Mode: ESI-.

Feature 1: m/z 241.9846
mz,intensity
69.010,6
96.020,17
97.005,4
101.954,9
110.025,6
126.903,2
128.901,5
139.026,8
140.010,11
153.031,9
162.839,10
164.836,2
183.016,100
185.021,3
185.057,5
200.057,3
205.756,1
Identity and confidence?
No confident match or formula.

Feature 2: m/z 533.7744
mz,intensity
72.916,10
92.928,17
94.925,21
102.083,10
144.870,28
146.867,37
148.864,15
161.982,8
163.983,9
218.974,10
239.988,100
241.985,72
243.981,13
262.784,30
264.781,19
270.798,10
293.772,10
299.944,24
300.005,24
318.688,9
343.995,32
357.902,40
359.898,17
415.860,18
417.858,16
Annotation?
Likely inorganic or metal-containing ion. (p = 0.65).

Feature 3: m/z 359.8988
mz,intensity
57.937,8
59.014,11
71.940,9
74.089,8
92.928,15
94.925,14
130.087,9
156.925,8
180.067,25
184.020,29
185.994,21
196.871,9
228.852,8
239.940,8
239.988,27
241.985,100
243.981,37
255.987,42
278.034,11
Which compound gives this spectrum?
Likely inorganic or metal-containing ion. (p = 0.65).

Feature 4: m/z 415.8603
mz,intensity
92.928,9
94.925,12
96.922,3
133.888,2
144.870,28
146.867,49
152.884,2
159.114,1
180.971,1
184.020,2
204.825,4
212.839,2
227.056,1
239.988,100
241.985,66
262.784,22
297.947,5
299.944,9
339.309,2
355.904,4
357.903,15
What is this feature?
Likely inorganic or metal-containing ion. (p = 0.65).

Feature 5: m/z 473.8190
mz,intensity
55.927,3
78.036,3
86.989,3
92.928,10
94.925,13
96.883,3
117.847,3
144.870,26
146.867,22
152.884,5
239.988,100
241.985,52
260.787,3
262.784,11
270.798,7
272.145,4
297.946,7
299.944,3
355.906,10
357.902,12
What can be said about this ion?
Likely inorganic or metal-containing ion. (p = 0.65).

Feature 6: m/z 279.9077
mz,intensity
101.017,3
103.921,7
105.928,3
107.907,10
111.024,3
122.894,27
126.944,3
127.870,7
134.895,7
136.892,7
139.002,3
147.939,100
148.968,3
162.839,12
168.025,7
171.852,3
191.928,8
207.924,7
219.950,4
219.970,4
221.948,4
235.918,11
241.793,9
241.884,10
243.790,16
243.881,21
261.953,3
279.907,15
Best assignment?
Likely inorganic or metal-containing ion. (p = 0.80).

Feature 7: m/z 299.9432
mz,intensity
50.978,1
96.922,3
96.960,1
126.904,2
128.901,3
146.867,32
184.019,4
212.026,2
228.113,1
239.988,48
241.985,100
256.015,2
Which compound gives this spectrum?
Likely inorganic or metal-containing ion. (p = 0.65).

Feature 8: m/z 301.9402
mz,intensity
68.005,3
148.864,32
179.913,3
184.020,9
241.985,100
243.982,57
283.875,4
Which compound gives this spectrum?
Likely inorganic or metal-containing ion. (p = 0.65).

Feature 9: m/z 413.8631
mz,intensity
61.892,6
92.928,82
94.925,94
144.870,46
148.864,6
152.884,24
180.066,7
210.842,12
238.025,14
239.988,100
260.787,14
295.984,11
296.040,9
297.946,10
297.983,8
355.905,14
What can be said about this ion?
Likely inorganic or metal-containing ion. (p = 0.65).

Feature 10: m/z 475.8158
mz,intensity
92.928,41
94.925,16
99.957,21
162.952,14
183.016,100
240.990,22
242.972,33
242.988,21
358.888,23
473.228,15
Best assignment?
Likely inorganic or metal-containing ion. (p = 0.65).

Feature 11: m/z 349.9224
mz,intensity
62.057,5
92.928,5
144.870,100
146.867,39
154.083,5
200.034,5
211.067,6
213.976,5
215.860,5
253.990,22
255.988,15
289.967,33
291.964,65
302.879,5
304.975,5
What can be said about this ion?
Likely inorganic or metal-containing ion. (p = 0.65).

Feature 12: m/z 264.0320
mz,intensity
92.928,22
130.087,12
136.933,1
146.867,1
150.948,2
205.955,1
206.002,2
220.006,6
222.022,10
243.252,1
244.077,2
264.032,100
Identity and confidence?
Neutral losses: C2H2O to 222.022.

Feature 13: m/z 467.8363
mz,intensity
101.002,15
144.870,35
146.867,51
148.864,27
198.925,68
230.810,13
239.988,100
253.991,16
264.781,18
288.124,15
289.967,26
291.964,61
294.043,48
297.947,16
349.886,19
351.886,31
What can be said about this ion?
Likely inorganic or metal-containing ion. (p = 0.65).

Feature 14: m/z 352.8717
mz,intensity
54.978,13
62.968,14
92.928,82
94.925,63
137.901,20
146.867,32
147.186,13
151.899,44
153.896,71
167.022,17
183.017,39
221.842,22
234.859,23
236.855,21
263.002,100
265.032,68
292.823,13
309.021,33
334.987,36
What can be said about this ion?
Likely inorganic or metal-containing ion. (p = 0.65).

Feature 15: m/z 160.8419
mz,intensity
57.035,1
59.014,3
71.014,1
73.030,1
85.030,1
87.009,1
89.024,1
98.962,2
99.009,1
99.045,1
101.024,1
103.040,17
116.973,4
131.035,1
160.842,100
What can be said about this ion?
Unknown.

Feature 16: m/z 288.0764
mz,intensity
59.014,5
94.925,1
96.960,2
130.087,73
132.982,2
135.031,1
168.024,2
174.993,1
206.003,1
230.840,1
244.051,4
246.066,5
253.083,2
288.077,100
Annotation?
Candidate ion formulas, none certain: C8H20NO6P2- (score 0.34, explains 53%).

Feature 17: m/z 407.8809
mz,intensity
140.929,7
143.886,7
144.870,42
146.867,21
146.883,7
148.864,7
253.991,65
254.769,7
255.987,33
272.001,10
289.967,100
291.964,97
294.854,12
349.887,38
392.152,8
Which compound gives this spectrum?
Likely inorganic or metal-containing ion. (p = 0.65).

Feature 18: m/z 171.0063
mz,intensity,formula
78.959,90,CClO2- loss of C3H8O3
89.024,100,C3H5O3- loss of CH3ClO2
96.970,6,CH2ClO3- loss of C3H6O2
100.040,3,
109.066,2,
126.922,2,
127.076,3,
127.113,3,
128.901,24,
131.091,2,
135.031,5,
152.986,4,
153.067,1,
171.006,53,precursor
Which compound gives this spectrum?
Tentatively Threonic acid, O=C(O)C(O)C(O)CO (C4H8O5, [M+Cl]-). Another ion of the same compound would help confirm this. (p = 0.67).

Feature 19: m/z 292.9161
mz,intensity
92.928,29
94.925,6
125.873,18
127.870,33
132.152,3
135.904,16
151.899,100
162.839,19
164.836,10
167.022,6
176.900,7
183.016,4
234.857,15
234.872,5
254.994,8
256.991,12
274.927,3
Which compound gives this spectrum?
Likely inorganic or metal-containing ion. (p = 0.65).
